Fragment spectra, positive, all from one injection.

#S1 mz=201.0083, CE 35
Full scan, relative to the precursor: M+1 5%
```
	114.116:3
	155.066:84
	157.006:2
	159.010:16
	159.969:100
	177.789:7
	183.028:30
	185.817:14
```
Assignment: Likely inorganic or metal-containing ion. This scan alone may not settle the call. Estimated probability 0.78. Eluted at 209 s.

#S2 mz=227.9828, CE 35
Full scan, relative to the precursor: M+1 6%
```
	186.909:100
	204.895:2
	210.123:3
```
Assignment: Likely inorganic or metal-containing ion. Estimated probability 0.65. Eluted at 222 s.

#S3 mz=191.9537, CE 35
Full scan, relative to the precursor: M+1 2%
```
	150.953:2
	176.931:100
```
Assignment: Likely inorganic or metal-containing ion. Estimated probability 0.65. Eluted at 221 s.

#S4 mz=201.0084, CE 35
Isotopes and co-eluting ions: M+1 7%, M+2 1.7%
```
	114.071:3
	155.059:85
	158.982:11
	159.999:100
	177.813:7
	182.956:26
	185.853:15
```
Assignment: Likely inorganic or metal-containing ion. This scan alone may not settle the call. Estimated probability 0.78. Eluted at 212 s.

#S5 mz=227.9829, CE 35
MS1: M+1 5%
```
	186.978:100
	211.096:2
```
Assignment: Likely inorganic or metal-containing ion. Estimated probability 0.65. Eluted at 214 s.

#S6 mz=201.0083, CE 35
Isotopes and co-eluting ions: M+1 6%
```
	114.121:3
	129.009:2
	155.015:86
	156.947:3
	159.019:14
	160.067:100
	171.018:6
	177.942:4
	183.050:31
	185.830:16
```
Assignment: Likely inorganic or metal-containing ion. This scan alone may not settle the call. Estimated probability 0.78. Eluted at 227 s.

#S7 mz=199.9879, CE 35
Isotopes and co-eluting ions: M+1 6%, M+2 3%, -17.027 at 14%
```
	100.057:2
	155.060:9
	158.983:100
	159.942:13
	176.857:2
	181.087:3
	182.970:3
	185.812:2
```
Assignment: Likely inorganic or metal-containing ion. Estimated probability 0.65. Eluted at 217 s.

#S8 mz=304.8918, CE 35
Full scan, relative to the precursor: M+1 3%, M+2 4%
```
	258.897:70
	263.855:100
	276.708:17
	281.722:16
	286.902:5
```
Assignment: Likely inorganic or metal-containing ion. Estimated probability 0.65. Eluted at 198 s.

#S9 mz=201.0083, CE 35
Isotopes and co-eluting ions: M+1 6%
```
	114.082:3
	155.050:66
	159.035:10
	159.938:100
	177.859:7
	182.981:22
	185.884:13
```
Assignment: Likely inorganic or metal-containing ion. Estimated probability 0.80. Eluted at 202 s.

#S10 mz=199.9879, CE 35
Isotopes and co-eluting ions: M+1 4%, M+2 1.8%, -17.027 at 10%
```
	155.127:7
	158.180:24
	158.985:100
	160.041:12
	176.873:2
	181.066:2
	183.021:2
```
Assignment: Likely inorganic or metal-containing ion. This scan alone may not settle the call. Estimated probability 0.78. Eluted at 207 s.

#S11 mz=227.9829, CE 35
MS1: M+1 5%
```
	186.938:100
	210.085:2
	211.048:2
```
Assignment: Likely inorganic or metal-containing ion. Estimated probability 0.65. Eluted at 219 s.

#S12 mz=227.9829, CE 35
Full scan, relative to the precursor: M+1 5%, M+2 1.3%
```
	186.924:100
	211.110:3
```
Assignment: Likely inorganic or metal-containing ion. Estimated probability 0.65. Eluted at 212 s.

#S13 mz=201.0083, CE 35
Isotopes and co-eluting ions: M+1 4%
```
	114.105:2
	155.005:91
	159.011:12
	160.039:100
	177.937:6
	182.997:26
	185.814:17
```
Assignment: Likely inorganic or metal-containing ion. This scan alone may not settle the call. Estimated probability 0.78. Eluted at 200 s.

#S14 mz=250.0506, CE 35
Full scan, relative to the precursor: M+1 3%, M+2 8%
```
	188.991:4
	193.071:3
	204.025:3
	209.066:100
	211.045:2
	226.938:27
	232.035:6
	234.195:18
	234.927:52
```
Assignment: Likely inorganic or metal-containing ion. This scan alone may not settle the call. Estimated probability 0.78. Eluted at 225 s.

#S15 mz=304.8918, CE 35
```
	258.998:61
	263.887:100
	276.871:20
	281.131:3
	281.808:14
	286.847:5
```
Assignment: Likely inorganic or metal-containing ion. Estimated probability 0.65. Eluted at 208 s.

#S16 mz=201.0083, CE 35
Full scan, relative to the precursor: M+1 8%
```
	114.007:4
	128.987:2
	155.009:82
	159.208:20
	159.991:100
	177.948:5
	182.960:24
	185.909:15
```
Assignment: Likely inorganic or metal-containing ion. This scan alone may not settle the call. Estimated probability 0.78. Eluted at 205 s.

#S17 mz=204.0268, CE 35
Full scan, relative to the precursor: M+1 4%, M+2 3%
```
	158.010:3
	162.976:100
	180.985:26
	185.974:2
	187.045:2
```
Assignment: Likely inorganic or metal-containing ion. Estimated probability 0.65. Eluted at 208 s.

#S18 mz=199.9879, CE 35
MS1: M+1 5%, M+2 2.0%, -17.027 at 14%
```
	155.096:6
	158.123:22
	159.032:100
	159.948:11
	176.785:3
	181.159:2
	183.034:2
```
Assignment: Likely inorganic or metal-containing ion. This scan alone may not settle the call. Estimated probability 0.78. Eluted at 209 s.

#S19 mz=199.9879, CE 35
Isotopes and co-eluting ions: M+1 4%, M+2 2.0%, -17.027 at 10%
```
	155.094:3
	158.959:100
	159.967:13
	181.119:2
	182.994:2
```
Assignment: Likely inorganic or metal-containing ion. This scan alone may not settle the call. Estimated probability 0.78. Eluted at 204 s.

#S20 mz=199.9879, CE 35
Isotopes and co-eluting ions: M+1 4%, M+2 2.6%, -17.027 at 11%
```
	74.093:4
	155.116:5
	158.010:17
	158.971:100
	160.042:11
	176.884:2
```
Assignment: Likely inorganic or metal-containing ion. This scan alone may not settle the call. Estimated probability 0.78. Eluted at 199 s.

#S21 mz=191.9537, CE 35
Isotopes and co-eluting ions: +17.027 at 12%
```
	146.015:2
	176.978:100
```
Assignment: Likely inorganic or metal-containing ion. Estimated probability 0.65. Eluted at 213 s.

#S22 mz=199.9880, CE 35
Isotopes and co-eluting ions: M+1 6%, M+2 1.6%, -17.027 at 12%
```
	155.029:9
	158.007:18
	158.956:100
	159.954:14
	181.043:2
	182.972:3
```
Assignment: Likely inorganic or metal-containing ion. This scan alone may not settle the call. Estimated probability 0.78. Eluted at 212 s.

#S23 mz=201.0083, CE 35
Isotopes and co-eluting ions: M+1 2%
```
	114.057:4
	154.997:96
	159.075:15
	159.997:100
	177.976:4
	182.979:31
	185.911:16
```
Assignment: Likely inorganic or metal-containing ion. This scan alone may not settle the call. Estimated probability 0.78. Eluted at 215 s.

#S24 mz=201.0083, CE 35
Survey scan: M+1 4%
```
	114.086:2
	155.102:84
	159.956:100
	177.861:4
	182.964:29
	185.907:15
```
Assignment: Likely inorganic or metal-containing ion. Estimated probability 0.80. Eluted at 222 s.

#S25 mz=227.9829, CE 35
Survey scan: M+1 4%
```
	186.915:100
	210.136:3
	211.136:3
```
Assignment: Likely inorganic or metal-containing ion. Estimated probability 0.65. Eluted at 218 s.

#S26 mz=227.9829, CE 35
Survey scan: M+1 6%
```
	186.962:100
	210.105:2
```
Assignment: Likely inorganic or metal-containing ion. Estimated probability 0.65. Eluted at 210 s.

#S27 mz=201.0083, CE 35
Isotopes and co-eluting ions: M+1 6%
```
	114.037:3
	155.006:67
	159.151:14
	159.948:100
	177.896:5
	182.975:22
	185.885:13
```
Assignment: Likely inorganic or metal-containing ion. Estimated probability 0.80. Eluted at 220 s.

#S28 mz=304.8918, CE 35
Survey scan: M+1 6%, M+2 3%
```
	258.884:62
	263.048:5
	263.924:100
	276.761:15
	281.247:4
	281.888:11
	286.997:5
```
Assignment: Likely inorganic or metal-containing ion. Estimated probability 0.65. Eluted at 206 s.

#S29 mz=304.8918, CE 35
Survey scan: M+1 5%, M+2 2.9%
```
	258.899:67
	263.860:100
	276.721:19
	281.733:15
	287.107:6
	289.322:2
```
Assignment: Likely inorganic or metal-containing ion. Estimated probability 0.65. Eluted at 216 s.

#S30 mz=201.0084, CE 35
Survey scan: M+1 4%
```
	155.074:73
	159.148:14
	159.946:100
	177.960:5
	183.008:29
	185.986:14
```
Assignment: Likely inorganic or metal-containing ion. This scan alone may not settle the call. Estimated probability 0.78. Eluted at 217 s.

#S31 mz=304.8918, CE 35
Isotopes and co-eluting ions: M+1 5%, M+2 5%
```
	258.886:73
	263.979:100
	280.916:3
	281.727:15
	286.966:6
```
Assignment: Likely inorganic or metal-containing ion. Estimated probability 0.65. Eluted at 203 s.

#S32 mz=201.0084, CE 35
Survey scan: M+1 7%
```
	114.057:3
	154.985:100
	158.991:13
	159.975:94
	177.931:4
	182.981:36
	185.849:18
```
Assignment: Likely inorganic or metal-containing ion. Estimated probability 0.80. Eluted at 225 s.

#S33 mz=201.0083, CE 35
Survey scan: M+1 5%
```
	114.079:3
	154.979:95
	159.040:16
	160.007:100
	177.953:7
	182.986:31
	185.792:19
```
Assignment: Likely inorganic or metal-containing ion. This scan alone may not settle the call. Estimated probability 0.78. Eluted at 207 s.

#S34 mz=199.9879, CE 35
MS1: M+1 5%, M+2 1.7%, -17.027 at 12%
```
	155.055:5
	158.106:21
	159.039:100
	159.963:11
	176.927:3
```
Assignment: Likely inorganic or metal-containing ion. This scan alone may not settle the call. Estimated probability 0.78. Eluted at 201 s.

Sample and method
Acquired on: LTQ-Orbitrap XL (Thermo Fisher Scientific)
This injection: a blank or control run
Project: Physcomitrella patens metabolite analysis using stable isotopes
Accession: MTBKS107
